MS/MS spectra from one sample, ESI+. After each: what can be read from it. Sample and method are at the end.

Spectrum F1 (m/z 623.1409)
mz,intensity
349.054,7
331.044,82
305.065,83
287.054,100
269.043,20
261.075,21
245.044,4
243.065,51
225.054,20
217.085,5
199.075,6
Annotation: Candidate ion formulas, none certain: C24H31O19+ (98% of fragment height). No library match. RT = 588 s Energy setting: 35.

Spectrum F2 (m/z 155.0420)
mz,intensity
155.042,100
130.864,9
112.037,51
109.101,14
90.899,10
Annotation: C4H8N2NaO3+; most likely C4H8N2O3 as [M+Na]+. No structure assigned. This scan alone may not settle the call. (p = 0.91). RT = 365 s Energy setting: 35.
Possible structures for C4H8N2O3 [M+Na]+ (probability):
  2-(carbamoylamino)propanoic acid, CC(NC(N)=O)C(=O)O 10%
  N-Carbamoylsarcosine, CN(CC(=O)O)C(N)=O 4%
  not listed 86%
Peaks:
  155.042 C4H8N2NaO3+ (precursor)
  112.037 C3H7NNaO2+ (loss of HNCO)

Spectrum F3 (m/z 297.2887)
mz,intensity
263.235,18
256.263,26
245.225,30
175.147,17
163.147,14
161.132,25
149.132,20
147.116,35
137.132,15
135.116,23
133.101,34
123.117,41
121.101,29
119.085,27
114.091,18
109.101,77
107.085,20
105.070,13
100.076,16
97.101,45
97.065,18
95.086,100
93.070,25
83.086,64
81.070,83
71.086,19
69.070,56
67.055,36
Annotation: A weak lead: FA 18:2 amide, C18H33NO, [M+NH4]+. Another ion of the same compound would help confirm this. (p = 0.59). RT = 97 s Energy setting: 35.
Peaks:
  256.263 C16H34NO+ (loss of C2H3N)
  163.147 C12H19+
  161.132 C12H17+
  149.132 C11H17+
  147.116 C11H15+
  137.132 C10H17+
  135.116 C10H15+
  133.101 C10H13+
  123.117 C9H15+
  121.101 C9H13+
  119.085 C9H11+
  114.091 C6H12NO+
  109.101 C8H13+
  107.085 C8H11+
  105.070 C8H9+
  100.076 C5H10NO+
  97.101 C7H13+
  97.065 C6H9O+
  95.086 C7H11+
  93.070 C7H9+
  83.086 C6H11+
  81.070 C6H9+
  71.086 C5H11+
  69.070 C5H9+
  67.055 C5H7+

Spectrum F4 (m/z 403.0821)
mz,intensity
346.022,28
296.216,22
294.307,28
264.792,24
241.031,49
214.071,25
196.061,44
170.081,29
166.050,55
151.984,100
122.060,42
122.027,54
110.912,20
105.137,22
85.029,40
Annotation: Mass differences fit C6H10O5 to 241.031. Low-mass fragments fit 85.029 C4H5O2+. Candidate ion formulas, none certain: C14H20N4O6PS+ (68% of fragment height). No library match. RT = 550 s Energy setting: 35.

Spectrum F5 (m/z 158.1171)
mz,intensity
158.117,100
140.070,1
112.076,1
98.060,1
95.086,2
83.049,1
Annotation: C8H16NO2+; most likely C8H15NO2 as [M+H]+. No structure assigned. (p = 0.75). RT = 220 s Energy setting: 35.
Peaks:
  158.117 C8H16NO2+ (precursor)
  112.076 C6H10NO+ (loss of C2H6O)
  98.060 C5H8NO+ (loss of C3H8O)
  95.086 C7H11+ (loss of CH5NO2)
  83.049 C5H7O+ (loss of C3H9NO)

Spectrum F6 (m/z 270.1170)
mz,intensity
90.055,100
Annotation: Tentative composition C9H20NO8+. Another ion of the same compound would help confirm this. (p = 0.87). RT = 439 s Energy setting: 35.
Peaks:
  90.055 C3H8NO2+

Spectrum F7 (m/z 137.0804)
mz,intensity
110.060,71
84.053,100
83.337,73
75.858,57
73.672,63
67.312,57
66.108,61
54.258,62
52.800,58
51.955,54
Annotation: Tentative composition C5H13O4+. Some main peaks are unassigned, so the spectrum may be mixed. RT = 154 s Energy setting: 35.

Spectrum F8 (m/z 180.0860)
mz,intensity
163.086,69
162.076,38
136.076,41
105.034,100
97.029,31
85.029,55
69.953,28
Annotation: C6H14NO5+; most likely C6H13NO5 as [M+H]+. No structure assigned. The spectrum may be mixed. RT = 255 s Energy setting: 35.

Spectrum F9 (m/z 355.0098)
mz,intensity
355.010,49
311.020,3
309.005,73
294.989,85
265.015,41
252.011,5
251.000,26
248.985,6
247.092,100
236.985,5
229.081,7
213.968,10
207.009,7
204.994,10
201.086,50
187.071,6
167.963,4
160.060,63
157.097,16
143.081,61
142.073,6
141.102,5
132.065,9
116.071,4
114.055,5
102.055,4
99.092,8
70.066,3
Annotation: Mass differences fit CH2O2 to 309.005, C2H4O2 to 294.989. Low-mass fragments fit 143.081 C6H11N2O2+, 132.065 C5H10NO3+, 114.055 C5H8NO2+, 99.092 C5H11N2+. No confident formula. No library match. RT = 499 s Energy setting: 35.

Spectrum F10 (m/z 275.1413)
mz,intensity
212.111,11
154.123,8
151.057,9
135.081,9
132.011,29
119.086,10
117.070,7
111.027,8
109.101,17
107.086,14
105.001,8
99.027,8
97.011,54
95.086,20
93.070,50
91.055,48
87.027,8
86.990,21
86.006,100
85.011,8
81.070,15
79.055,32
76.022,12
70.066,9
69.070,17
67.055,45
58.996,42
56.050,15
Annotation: C12H23N2O3S+; most likely C12H22N2O3S as [M+H]+. No structure assigned. (p = 0.73). RT = 147 s Energy setting: 70.
Possible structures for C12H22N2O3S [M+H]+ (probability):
  NC(=O)CCCCCCCC1NC(C(=O)O)CS1 (in silico) 19%
  not listed 81%
Peaks:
  212.111 C11H18NOS+ (loss of CH5NO2)
  154.123 C9H16NO+
  151.057 C9H11S+
  135.081 C9H11O+
  132.011 C4H6NO2S+
  119.086 C9H11+
  117.070 C9H9+
  111.027 C6H7S+
  109.101 C8H13+
  107.086 C8H11+
  105.001 C3H5O2S+
  99.027 C5H7S+
  97.011 C5H5S+
  95.086 C7H11+
  93.070 C7H9+
  91.055 C7H7+
  87.027 C4H7S+
  86.990 C3H3OS+
  86.006 C3H4NS+
  85.011 C4H5S+
  81.070 C6H9+
  79.055 C6H7+
  76.022 C2H6NS+
  70.066 C4H8N+
  69.070 C5H9+
  67.055 C5H7+
  58.996 C2H3S+
  56.050 C3H6N+

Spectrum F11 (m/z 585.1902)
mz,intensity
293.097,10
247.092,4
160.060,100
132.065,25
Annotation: Low-mass fragments fit 132.065 C5H10NO3+. Candidate ion formulas, none certain: C25H33N2O14+ (95% of fragment height). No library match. RT = 585 s Energy setting: 35.

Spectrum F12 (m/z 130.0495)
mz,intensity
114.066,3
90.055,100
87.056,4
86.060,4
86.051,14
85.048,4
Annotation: Low-mass fragments fit 90.055 C3H8NO2+. No confident formula. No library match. RT = 460 s Energy setting: 35.

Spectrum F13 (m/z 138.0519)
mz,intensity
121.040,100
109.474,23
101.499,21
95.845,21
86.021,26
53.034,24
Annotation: Tentative composition C5H9NNaO2+. Another ion of the same compound would help confirm this. Some main peaks are unassigned, so the spectrum may be mixed. RT = 355 s Energy setting: 35.

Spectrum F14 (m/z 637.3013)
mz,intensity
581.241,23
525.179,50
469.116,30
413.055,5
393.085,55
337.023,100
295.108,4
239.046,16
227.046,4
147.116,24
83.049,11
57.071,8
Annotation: [M+H]+ of C33H50O8P2; best candidate, uncertain: CC(C)(C)c1ccc(OP2(=O)OCC3(CO2)COP(=O)(Oc2ccc(C(C)(C)C)cc2C(C)(C)C)OC3)c(C(C)(C)C)c1. (p = 0.64). RT = 88 s Energy setting: 35.
Possible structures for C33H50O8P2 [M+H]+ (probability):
  CC(C)(C)c1ccc(OP2(=O)OCC3(CO2)COP(=O)(Oc2ccc(C(C)(C)C)cc2C(C)(C)C)OC3)c(C(C)(C)C)c1 64%
  not listed 36%
Peaks:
  581.241 C29H43O8P2+ (loss of C4H8)
  525.179 C25H35O8P2+
  469.116 C21H27O8P2+
  413.055 C17H19O8P2+
  393.085 C15H23O8P2+
  337.023 C11H15O8P2+
  239.046 C11H12O4P+
  227.046 C10H12O4P+
  147.116 C11H15+
  83.049 C5H7O+
  57.071 C4H9+

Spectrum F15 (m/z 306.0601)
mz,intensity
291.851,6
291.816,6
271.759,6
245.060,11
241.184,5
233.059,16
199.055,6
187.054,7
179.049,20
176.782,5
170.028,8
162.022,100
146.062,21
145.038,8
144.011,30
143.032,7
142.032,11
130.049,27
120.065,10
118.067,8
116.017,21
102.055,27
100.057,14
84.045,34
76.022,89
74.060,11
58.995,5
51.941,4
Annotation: C9H17NNaO7S+; most likely C9H17NO7S as [M+Na]+. No structure assigned. Another ion of the same compound would help confirm this. (p = 0.89) The spectrum may be mixed. RT = 427 s Energy setting: 35.
Peaks:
  179.049 C8H12NaOS+
  170.028 C7H8NO2S+
  162.022 C5H8NO3S+
  144.011 C5H6NO2S+
  143.032 C4H8NaO4+
  142.032 C6H8NOS+
  130.049 C5H8NO3+
  120.065 C4H10NO3+
  116.017 C4H6NOS+
  102.055 C4H8NO2+
  84.045 C4H6NO+
  76.022 C2H6NS+
  74.060 C3H8NO+
  58.995 C2H3S+

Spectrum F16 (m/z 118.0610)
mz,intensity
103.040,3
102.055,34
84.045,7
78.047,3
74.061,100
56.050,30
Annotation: C3H8N3O2+; most likely C3H7N3O2 as [M+H]+. No structure assigned. RT = 493 s Energy setting: 35.

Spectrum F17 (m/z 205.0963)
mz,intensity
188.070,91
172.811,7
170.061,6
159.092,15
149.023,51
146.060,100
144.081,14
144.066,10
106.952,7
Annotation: Mass differences fit NH3 to 188.070, CH2O2 to 159.092. Low-mass fragments fit 159.092 C10H11N2+, 144.081 C10H10N+, 144.066 C6H10NO3+. No confident formula. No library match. RT = 374 s Energy setting: 35.

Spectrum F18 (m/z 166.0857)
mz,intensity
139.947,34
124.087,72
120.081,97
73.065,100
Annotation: C9H12NO2+; most likely C9H11NO2 as [M+H]+. No structure assigned. (p = 0.84) The spectrum may be mixed. RT = 554 s Energy setting: 35.
Possible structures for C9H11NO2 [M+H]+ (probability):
  Phenylalanine, NC(Cc1ccccc1)C(=O)O 16%
  not listed 84%
Peaks:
  120.081 C8H10N+ (loss of CH2O2)
  73.065 C4H9O+ (loss of C5H3NO)

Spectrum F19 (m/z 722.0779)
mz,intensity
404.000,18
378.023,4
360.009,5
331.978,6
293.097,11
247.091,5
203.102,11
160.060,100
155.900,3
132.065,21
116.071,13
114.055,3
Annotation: Low-mass fragments fit 132.065 C5H10NO3+, 116.071 C5H10NO2+. No confident formula. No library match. RT = 588 s Energy setting: 35.

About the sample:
Organism: Mus musculus
Acquired on: Thermo Q Exactive Orbitrap
Health: diabetic pregnancy (hyperglycemic)
Treatment: 13C-glucose infusion of dam for 3 hours
Time: embryonic day 15
Genotype: Akita diabetic dam
Material: maternal serum
Sample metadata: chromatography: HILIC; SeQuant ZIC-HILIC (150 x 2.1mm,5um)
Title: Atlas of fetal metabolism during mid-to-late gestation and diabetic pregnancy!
